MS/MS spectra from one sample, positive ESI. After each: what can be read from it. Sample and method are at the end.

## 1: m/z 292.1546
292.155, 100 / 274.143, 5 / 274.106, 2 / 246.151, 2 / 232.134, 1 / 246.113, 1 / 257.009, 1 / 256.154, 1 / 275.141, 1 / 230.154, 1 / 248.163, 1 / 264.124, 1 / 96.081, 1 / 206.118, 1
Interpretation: Ion formula C16H22NO4+; adduct and structure open. A better scan would help confirm this. RT = 0.7 min

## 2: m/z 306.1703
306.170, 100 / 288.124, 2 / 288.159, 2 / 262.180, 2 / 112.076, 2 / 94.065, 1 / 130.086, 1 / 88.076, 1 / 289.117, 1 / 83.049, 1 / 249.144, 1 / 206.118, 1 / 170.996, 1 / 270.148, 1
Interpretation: Best ion formula, uncertain: C17H24NO4+. RT = 0.7 min.
Structure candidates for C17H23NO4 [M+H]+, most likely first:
  CCc1cccc2c1OCC(N1CCC(C(=O)O)CC1)C2O 0.14
  COc1ccc2c(c1O)C13CCNC(C2)C1(O)CCC(O)C3 0.07
  CC1(C)Oc2ccccc2C(O)C1N1CCCC(C(=O)O)C1 0.05
  other 0.74
Peaks:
  306.170 C17H24NO4+ (precursor)
  288.159 C17H22NO3+ (loss of H2O)
  262.180 C16H24NO2+ (loss of CO2)
  206.118 C12H16NO2+
  130.086 C6H12NO2+
  112.076 C6H10NO+
  94.065 C6H8N+
  88.076 C4H10NO+
  83.049 C5H7O+

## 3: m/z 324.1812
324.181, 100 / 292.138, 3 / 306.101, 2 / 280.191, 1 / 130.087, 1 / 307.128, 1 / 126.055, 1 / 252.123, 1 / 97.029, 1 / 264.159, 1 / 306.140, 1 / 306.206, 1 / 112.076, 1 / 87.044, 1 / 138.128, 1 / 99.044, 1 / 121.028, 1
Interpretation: Best ion formula, uncertain: C17H26NO5+. Another ion of the same compound would help confirm this. RT = 0.7 min.
Peaks:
  324.181 C17H26NO5+ (precursor)
  280.191 C16H26NO3+ (loss of CO2)
  264.159 C15H22NO3+ (loss of C2H4O2)
  252.123 C13H18NO4+ (loss of C4H8O)
  138.128 C9H16N+
  130.087 C6H12NO2+
  126.055 C6H8NO2+
  121.028 C7H5O2+
  112.076 C6H10NO+
  99.044 C5H7O2+
  97.029 C5H5O2+
  87.044 C4H7O2+

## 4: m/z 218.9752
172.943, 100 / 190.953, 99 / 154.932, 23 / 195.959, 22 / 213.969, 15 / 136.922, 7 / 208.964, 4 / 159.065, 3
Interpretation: Reads as inorganic or metal-containing ion. RT = 0.7 min

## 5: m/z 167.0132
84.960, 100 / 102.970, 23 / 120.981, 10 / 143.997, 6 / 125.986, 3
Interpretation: Reads as inorganic or metal-containing ion. RT = 0.7 min

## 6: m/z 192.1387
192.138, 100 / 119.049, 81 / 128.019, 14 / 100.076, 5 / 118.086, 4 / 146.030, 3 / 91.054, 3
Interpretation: Ion formula C12H18NO+; adduct and structure open. Class: Benzene and substituted derivatives. A better scan would help confirm this. RT = 0.8 min.
Peaks:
  192.138 C12H18NO+ (precursor)
  119.049 C8H7O+ (loss of C4H11N)
  100.076 C5H10NO+ (loss of C7H8)

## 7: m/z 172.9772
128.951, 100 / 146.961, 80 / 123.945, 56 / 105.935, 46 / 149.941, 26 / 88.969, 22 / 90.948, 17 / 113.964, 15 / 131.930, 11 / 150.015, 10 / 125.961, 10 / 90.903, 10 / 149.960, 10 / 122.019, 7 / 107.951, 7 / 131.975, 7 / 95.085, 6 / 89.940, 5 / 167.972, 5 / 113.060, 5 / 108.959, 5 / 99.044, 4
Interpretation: Reads as inorganic or metal-containing ion. RT = 0.8 min

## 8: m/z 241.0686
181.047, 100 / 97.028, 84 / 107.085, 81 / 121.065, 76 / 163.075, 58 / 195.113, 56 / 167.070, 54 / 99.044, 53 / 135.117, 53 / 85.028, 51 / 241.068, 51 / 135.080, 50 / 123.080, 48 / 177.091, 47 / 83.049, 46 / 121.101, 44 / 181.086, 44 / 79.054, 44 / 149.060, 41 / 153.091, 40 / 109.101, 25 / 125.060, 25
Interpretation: Best ion formula, uncertain: C9H14NaO6+. RT = 0.8 min.
Peaks:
  241.068 C9H14NaO6+ (precursor)
  181.047 C7H10NaO4+ (loss of C2H4O2)
  167.070 C9H11O3+ (loss of H3NaO3)
  149.060 C9H9O2+ (loss of H5NaO4)
  125.060 C7H9O2+
  123.080 C8H11O+
  121.065 C8H9O+
  99.044 C5H7O2+
  97.028 C5H5O2+
  85.028 C4H5O2+
  83.049 C5H7O+
  79.054 C6H7+

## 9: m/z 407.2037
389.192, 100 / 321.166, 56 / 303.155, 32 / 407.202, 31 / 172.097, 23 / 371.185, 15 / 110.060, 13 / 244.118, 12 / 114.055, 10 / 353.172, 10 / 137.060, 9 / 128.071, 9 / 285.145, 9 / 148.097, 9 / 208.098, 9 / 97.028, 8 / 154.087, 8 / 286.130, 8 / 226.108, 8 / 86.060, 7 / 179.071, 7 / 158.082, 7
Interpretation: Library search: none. Candidate ion formulas, none certain: C17H31N2O9+ (score 0.67, explains 95%). The first would be C17H30N2O9 as [M+H]+. If C17H31N2O9+: peaks explained: 389.192 C17H29N2O8+, 353.172 C17H25N2O6+, 321.166 C13H25N2O7+, 303.155 C13H23N2O6+, 286.130 C13H20NO6+, 285.145 C13H21N2O5+, 244.118 C11H18NO5+, 226.108 C11H16NO4+, 208.098 C11H14NO3+, 179.071 C10H11O3+, 172.097 C8H14NO3+, 158.082 C7H12NO3+, 154.087 C8H12NO2+, 148.097 C6H14NO3+, 137.060 C8H9O2+, 128.071 C6H10NO2+, 114.055 C5H8NO2+, 110.060 C6H8NO+, 97.028 C5H5O2+, 86.060 C4H8NO+. Mass differences fit H2O to 389.192. RT = 0.9 min

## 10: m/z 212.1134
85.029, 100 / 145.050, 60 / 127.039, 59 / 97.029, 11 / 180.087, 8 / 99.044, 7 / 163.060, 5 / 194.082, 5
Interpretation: Tentatively Methyl beta-galactoside, COC1OC(CO)C(O)C(O)C1O or a related isomer (C7H14O6, [M+NH4]+). Class: Organooxygen compounds. RT = 0.9 min.
Structure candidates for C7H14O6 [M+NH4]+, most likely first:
  Methyl beta-galactoside, COC1OC(CO)C(O)C(O)C1O 0.50
  1-(5-hydroxy-4-methoxy-1,3-dioxan-2-yl)ethane-1,2-diol, COC1OC(C(O)CO)OCC1O 0.11
  other 0.39
Peaks:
  180.087 C6H14NO5+ (loss of CH4O)
  163.060 C6H11O5+ (loss of CH7NO)
  145.050 C6H9O4+ (loss of CH9NO2)
  127.039 C6H7O3+ (loss of CH11NO3)
  99.044 C5H7O2+
  97.029 C5H5O2+
  85.029 C4H5O2+

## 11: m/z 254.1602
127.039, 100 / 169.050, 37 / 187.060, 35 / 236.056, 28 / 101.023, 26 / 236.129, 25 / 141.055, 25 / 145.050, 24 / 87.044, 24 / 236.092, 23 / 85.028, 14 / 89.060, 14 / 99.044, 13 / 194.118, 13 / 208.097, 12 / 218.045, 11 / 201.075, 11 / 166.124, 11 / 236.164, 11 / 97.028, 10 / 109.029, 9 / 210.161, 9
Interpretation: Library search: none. No formula scored well. By mass alone: 89.060 C4H9O2+. RT = 0.9 min

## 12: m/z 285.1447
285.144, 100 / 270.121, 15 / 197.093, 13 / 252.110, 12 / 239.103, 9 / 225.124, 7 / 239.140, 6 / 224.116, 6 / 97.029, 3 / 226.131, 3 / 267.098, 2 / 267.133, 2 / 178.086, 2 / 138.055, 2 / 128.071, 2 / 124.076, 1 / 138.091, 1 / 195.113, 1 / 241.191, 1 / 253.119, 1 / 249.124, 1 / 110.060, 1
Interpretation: [M+H]+ of C13H20N2O5, probably Palythene, CC=CNC1=C(OC)C(=NCC(=O)O)CC(O)(CO)C1. Class: Carboxylic acids and derivatives. RT = 0.9 min.
Structure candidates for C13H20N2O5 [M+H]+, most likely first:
  Palythene, CC=CNC1=C(OC)C(=NCC(=O)O)CC(O)(CO)C1 0.75
  other 0.25
Peaks:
  285.144 C13H21N2O5+ (precursor)
  270.121 C12H18N2O5+•
  253.119 C12H17N2O4+ (loss of CH4O)
  252.110 C12H16N2O4+•
  249.124 C13H17N2O3+ (loss of 2 H2O)
  239.140 C12H19N2O3+ (loss of CH2O2)
  239.103 C11H15N2O4+ (loss of C2H6O)
  226.131 C11H18N2O3+•
  225.124 C11H17N2O3+ (piece *N=C1CC(O)(CO)CC(NC=CC)=C1OC)
  224.116 C11H16N2O3+•
  197.093 C9H13N2O3+ (loss of C4H8O2)
  195.113 C10H15N2O2+ (loss of C3H6O3)
  178.086 C10H12NO2+
  138.091 C8H12NO+
  138.055 C7H8NO2+
  128.071 C6H10NO2+
  124.076 C7H10NO+
  110.060 C6H8NO+
  97.029 C5H5O2+

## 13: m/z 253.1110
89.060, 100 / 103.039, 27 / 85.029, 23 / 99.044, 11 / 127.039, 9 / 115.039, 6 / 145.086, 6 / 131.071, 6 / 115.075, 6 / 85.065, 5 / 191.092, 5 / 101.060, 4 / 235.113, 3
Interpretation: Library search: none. Candidate ion formulas, none certain: C10H21O5S+ (score 0.45, explains 97%). By mass alone: 145.086 C7H13O3+, 131.071 C6H11O3+, 115.075 C6H11O2+, 103.039 C4H7O3+, 89.060 C4H9O2+, 85.065 C5H9O+. Possible markers: 89.060 (polyethylene glycol unit). RT = 0.9 min

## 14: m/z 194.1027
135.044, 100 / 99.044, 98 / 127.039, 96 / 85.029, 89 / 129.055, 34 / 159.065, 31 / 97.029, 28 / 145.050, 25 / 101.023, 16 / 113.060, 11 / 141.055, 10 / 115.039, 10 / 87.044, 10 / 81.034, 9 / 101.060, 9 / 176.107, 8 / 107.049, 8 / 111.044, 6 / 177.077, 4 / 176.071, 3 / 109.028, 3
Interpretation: Ion C7H16NO5+, likely [M+NH4]+ of C7H12O5; structure open. RT = 0.9 min.
Peaks:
  177.077 C7H13O5+ (loss of NH3)
  159.065 C7H11O4+ (loss of H2O + NH3)
  145.050 C6H9O4+ (loss of CH7NO)
  141.055 C7H9O3+ (loss of 2 H2O + NH3)
  129.055 C6H9O3+ (loss of CH7NO2)
  127.039 C6H7O3+ (loss of CH9NO2)
  115.039 C5H7O3+ (loss of C2H9NO2)
  113.060 C6H9O2+ (loss of CH7NO3)
  111.044 C6H7O2+ (loss of CH9NO3)
  101.060 C5H9O2+ (loss of C2H7NO3)
  101.023 C4H5O3+ (loss of C3H11NO2)
  99.044 C5H7O2+ (loss of C2H9NO3)
  97.029 C5H5O2+ (loss of C2H11NO3)
  87.044 C4H7O2+
  85.029 C4H5O2+
  81.034 C5H5O+

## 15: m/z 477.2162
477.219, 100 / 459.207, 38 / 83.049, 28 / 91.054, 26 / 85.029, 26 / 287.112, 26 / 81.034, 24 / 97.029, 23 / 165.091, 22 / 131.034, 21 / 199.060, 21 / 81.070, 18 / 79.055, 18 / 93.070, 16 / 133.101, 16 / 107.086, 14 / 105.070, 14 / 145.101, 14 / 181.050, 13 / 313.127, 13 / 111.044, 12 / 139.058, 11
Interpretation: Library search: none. Candidate ion formulas, none certain: C22H39O7P2+ (score 0.64, explains 100%); C22H37O9S+ (score 0.12, explains 100%). The first would be C22H38O7P2 as [M+H]+. If C22H39O7P2+: peaks explained: 459.207 C22H37O6P2+, 181.050 C9H9O4+, 165.091 C10H13O2+, 145.101 C11H13+, 133.101 C10H13+, 131.034 C5H7O4+, 111.044 C6H7O2+, 107.086 C8H11+, 105.070 C8H9+, 97.029 C5H5O2+, 93.070 C7H9+, 91.054 C7H7+, 85.029 C4H5O2+, 83.049 C5H7O+, 81.070 C6H9+, 81.034 C5H5O+, 79.055 C6H7+. Mass differences fit H2O to 459.207. RT = 0.9 min

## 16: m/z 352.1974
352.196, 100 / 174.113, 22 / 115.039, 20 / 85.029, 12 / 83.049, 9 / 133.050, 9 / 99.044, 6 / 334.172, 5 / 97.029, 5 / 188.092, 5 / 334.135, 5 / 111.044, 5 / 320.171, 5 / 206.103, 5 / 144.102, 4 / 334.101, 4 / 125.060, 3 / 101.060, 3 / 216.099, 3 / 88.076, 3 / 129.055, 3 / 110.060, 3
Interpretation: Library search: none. Candidate ion formulas, none certain: C15H30NO8+ (score 0.66, explains 87%). If C15H30NO8+: assigned ions: 320.171 C14H26NO7+, 206.103 C8H16NO5+, 188.092 C8H14NO4+, 174.113 C8H16NO3+, 133.050 C5H9O4+, 129.055 C6H9O3+, 125.060 C7H9O2+, 115.039 C5H7O3+, 111.044 C6H7O2+, 101.060 C5H9O2+, 99.044 C5H7O2+, 97.029 C5H5O2+, 85.029 C4H5O2+, 83.049 C5H7O+. Mass differences fit CH4O to 320.171. RT = 0.9 min

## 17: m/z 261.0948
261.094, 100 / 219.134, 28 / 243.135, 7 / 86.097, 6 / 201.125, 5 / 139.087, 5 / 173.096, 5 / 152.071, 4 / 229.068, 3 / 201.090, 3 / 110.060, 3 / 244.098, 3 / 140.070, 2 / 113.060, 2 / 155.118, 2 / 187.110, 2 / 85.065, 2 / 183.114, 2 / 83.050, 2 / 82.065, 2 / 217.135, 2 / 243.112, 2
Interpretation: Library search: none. No formula scored well. Mass differences fit CH4O to 229.068. By mass alone: 152.071 C8H10NO2+, 139.087 C7H11N2O+, 110.060 C6H8NO+, 86.097 C5H12N+, 85.065 C5H9O+, 83.050 C5H7O+, 82.065 C5H8N+. Possible markers: 86.097 (leucine or isoleucine immonium). RT = 1.0 min

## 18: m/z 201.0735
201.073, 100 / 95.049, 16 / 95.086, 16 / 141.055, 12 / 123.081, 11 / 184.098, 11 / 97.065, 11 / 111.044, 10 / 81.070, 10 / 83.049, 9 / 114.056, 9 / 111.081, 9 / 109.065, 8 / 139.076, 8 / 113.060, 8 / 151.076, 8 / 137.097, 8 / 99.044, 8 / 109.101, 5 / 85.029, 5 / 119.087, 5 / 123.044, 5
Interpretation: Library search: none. No formula scored well. RT = 1.0 min

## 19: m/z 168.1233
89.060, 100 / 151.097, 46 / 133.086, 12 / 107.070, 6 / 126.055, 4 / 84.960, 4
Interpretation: [M+NH4]+ of C6H14O4, probably Triethylene glycol, OCCOCCOCCO. Class: Organooxygen compounds. RT = 1.0 min.
Structure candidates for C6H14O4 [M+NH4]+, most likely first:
  Triethylene glycol, OCCOCCOCCO 0.81
  other 0.19
Peaks:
  151.097 C6H15O4+ (loss of NH3)
  133.086 C6H13O3+ (loss of H2O + NH3)
  107.070 C4H11O3+ (piece *OCCOCCO)
  89.060 C4H9O2+ (piece *CCOCCO)

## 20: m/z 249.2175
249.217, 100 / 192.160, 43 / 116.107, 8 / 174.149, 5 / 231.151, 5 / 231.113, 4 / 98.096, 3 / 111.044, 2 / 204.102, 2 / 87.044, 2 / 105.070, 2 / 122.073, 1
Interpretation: Ion C12H29N2O3+, likely [M+H]+ of C12H28N2O3; structure open. RT = 1.0 min.
Structure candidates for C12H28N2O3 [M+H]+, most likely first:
  3-[3-[3-(3-aminopropoxy)propoxy]propoxy]propan-1-amine, NCCCOCCCOCCCOCCCN 0.43
  1-[2-[2-(2-aminopropoxy)propoxy]propoxy]propan-2-amine, CC(N)COCC(C)OCC(C)OCC(C)N 0.10
  other 0.47
Peaks:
  249.217 C12H29N2O3+ (precursor)
  192.160 C9H22NO3+ (loss of C3H7N)
  174.149 C9H20NO2+ (loss of C3H9NO)
  116.107 C6H14NO+
  111.044 C6H7O2+
  105.070 C8H9+
  98.096 C6H12N+
  87.044 C4H7O2+

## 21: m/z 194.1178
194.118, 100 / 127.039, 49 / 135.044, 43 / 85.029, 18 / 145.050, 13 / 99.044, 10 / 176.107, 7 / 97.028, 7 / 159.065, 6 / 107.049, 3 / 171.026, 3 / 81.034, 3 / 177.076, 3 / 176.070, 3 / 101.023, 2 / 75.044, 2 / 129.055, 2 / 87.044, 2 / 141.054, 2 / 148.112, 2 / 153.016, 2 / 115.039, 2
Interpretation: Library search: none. No formula scored well. Mass differences fit H2O to 176.107, C3H9N to 135.044. By mass alone: 107.049 C7H7O+, 99.044 C5H7O2+, 97.028 C5H5O2+, 85.029 C4H5O2+, 81.034 C5H5O+. RT = 1.0 min

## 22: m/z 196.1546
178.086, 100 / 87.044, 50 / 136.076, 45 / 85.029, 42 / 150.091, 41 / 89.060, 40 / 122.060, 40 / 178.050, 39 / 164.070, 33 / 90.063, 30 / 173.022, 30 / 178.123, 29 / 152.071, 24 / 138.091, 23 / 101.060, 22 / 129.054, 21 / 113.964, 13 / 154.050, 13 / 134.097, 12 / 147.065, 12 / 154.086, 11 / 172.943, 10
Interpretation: Best ion formula, uncertain: C8H22NO4+. A better scan would help confirm this. RT = 1.1 min

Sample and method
Source given for the study: Coral reef
Sample: setting: coral reef, Mo'orea (mesocosm incubation); material: seawater exudate (dissolved organic matter)
Dataset: IIN - Coral Reef Metabolites Moorea
